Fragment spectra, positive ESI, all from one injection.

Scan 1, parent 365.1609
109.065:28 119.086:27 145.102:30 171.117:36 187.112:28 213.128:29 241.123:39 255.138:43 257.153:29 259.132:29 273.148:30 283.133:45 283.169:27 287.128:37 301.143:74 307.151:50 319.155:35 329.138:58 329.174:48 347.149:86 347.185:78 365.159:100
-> Small ions: 171.117 C13H15+, 145.102 C11H13+, 119.086 C9H11+, 109.065 C7H9O+. RT = 341 s

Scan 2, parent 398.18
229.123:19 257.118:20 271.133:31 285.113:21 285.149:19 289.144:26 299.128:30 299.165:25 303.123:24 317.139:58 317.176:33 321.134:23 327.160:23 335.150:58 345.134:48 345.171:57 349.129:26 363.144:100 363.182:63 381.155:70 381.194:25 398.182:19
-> No confident match or formula. RT = 342 s

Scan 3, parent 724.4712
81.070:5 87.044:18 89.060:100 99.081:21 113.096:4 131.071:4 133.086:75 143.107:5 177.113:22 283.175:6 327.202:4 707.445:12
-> Small ions: 143.107 C8H15O2+, 133.086 C6H13O3+, 99.081 C6H11O+, 89.060 C4H9O2+, 87.044 C4H7O2+, 81.070 C6H9+. Possible markers: 133.086 (polyethylene glycol unit), 89.060 (polyethylene glycol unit). RT = 342 s

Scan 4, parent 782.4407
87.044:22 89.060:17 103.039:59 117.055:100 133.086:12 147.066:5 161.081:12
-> Small ions: 161.081 C7H13O4+, 147.066 C6H11O4+, 133.086 C6H13O3+, 117.055 C5H9O3+, 103.039 C4H7O3+, 89.060 C4H9O2+, 87.044 C4H7O2+. Possible markers: 89.060 (polyethylene glycol unit). RT = 343 s

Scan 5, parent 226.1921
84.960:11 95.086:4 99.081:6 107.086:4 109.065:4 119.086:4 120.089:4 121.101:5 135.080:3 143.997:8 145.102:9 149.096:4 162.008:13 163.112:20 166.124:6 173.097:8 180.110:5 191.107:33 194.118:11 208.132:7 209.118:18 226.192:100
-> Small ions: 166.124 C10H16NO+, 121.101 C9H13+, 109.065 C7H9O+, 107.086 C8H11+, 99.081 C6H11O+, 95.086 C7H11+. RT = 343 s

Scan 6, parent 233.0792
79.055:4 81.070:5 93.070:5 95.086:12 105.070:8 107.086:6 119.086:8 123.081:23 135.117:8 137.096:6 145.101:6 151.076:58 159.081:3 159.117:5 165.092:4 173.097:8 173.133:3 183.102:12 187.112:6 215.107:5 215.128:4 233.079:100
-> Small ions: 165.092 C10H13O2+, 151.076 C9H11O2+, 145.101 C11H13+, 137.096 C9H13O+, 123.081 C8H11O+, 119.086 C9H11+, 107.086 C8H11+, 105.070 C8H9+, 95.086 C7H11+, 93.070 C7H9+, 81.070 C6H9+, 79.055 C6H7+. RT = 344 s

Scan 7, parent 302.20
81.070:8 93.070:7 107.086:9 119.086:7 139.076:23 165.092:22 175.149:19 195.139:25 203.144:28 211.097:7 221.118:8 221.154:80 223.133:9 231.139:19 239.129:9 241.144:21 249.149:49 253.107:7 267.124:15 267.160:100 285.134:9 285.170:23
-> Small ions: 107.086 C8H11+, 93.070 C7H9+, 81.070 C6H9+. RT = 344 s

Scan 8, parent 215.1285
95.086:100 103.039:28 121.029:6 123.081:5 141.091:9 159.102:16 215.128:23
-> Small ions: 159.102 C8H15O3+, 141.091 C8H13O2+, 103.039 C4H7O3+, 95.086 C7H11+. RT = 345 s

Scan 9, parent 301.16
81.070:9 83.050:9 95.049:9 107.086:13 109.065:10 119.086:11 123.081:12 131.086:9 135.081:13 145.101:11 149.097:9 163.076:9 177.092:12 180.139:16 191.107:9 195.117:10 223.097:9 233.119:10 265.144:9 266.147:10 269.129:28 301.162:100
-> Small ions: 149.097 C10H13O+, 135.081 C9H11O+, 131.086 C10H11+, 123.081 C8H11O+, 119.086 C9H11+, 109.065 C7H9O+, 107.086 C8H11+, 95.049 C6H7O+, 83.050 C5H7O+, 81.070 C6H9+. RT = 347 s

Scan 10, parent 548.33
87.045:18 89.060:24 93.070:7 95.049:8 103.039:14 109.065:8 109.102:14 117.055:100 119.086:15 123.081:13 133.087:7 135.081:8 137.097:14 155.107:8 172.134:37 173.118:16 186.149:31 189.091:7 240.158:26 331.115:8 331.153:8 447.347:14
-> Small ions: 173.118 C9H17O3+, 172.134 C9H18NO2+, 155.107 C9H15O2+, 137.097 C9H13O+, 135.081 C9H11O+, 133.087 C6H13O3+, 123.081 C8H11O+, 119.086 C9H11+, 117.055 C5H9O3+, 109.102 C8H13+, 109.065 C7H9O+, 103.039 C4H7O3+, 95.049 C6H7O+, 93.070 C7H9+, 89.060 C4H9O2+, 87.045 C4H7O2+. Possible markers: 89.060 (polyethylene glycol unit). RT = 347 s

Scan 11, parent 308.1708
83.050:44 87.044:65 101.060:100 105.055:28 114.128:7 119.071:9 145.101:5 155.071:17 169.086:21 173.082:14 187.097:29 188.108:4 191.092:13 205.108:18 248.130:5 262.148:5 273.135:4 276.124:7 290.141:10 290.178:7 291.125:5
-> Small ions: 119.071 C5H11O3+, 114.128 C7H16N+, 105.055 C4H9O3+, 101.060 C5H9O2+, 87.044 C4H7O2+, 83.050 C5H7O+. RT = 348 s

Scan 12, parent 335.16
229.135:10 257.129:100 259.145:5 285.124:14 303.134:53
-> Not annotated. RT = 348 s

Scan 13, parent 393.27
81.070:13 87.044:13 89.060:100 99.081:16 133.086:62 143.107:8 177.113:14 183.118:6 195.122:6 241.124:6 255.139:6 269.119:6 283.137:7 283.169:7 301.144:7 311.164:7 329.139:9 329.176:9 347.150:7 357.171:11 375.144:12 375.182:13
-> Small ions: 143.107 C8H15O2+, 133.086 C6H13O3+, 99.081 C6H11O+, 89.060 C4H9O2+, 87.044 C4H7O2+, 81.070 C6H9+. Possible markers: 133.086 (polyethylene glycol unit), 89.060 (polyethylene glycol unit). RT = 349 s

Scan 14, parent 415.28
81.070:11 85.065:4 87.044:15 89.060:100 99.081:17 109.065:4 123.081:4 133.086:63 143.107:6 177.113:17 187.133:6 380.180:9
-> Small ions: 143.107 C8H15O2+, 133.086 C6H13O3+, 99.081 C6H11O+, 89.060 C4H9O2+, 87.044 C4H7O2+, 81.070 C6H9+. Possible markers: 133.086 (polyethylene glycol unit), 89.060 (polyethylene glycol unit). RT = 354 s

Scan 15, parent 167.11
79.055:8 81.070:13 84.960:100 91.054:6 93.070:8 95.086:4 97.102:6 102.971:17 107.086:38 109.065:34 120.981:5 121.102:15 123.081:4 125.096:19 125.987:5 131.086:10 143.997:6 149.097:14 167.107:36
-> No confident match or formula. RT = 355 s

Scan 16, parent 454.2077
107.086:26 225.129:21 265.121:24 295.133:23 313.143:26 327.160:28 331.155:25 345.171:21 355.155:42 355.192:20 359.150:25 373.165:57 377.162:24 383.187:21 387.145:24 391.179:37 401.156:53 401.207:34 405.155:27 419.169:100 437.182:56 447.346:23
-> Small ions: 107.086 C8H11+. RT = 356 s

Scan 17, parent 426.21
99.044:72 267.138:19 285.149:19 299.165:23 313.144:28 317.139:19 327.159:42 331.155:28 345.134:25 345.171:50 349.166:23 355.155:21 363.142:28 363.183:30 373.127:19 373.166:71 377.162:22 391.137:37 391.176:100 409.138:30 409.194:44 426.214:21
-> Small ions: 99.044 C5H7O2+. RT = 357 s

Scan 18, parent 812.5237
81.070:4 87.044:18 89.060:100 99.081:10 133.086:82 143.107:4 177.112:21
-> Small ions: 133.086 C6H13O3+, 99.081 C6H11O+, 89.060 C4H9O2+, 87.044 C4H7O2+. Possible markers: 133.086 (polyethylene glycol unit), 89.060 (polyethylene glycol unit). RT = 359 s

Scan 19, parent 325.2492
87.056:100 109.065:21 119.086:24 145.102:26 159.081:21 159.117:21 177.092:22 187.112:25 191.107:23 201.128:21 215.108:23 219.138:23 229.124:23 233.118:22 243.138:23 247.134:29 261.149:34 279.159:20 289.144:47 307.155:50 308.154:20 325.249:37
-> Small ions: 159.117 C12H15+, 145.102 C11H13+, 119.086 C9H11+, 109.065 C7H9O+, 87.056 C3H7N2O+. RT = 359 s

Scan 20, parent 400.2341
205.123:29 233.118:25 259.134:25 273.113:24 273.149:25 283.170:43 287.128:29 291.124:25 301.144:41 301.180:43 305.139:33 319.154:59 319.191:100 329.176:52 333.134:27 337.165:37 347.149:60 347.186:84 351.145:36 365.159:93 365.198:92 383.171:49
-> Not annotated. RT = 359 s

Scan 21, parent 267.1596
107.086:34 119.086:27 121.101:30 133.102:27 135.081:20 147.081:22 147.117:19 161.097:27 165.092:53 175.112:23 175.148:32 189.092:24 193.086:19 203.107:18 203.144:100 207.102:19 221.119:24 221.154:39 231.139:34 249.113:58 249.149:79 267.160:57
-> Small ions: 165.092 C10H13O2+, 147.117 C11H15+, 135.081 C9H11O+, 133.102 C10H13+, 121.101 C9H13+, 119.086 C9H11+, 107.086 C8H11+. RT = 359 s

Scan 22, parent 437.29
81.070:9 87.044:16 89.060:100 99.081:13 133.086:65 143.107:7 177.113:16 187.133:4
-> Small ions: 143.107 C8H15O2+, 133.086 C6H13O3+, 99.081 C6H11O+, 89.060 C4H9O2+, 87.044 C4H7O2+, 81.070 C6H9+. Possible markers: 133.086 (polyethylene glycol unit), 89.060 (polyethylene glycol unit). RT = 360 s

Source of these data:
Source given for the study: environmental samples
Mass spectrometer: Q Exactive
This injection: setting: coral reef, Moorea; material: reef seawater dissolved organic matter (PPL extract); extract: solid-phase extraction (PPL)
Project: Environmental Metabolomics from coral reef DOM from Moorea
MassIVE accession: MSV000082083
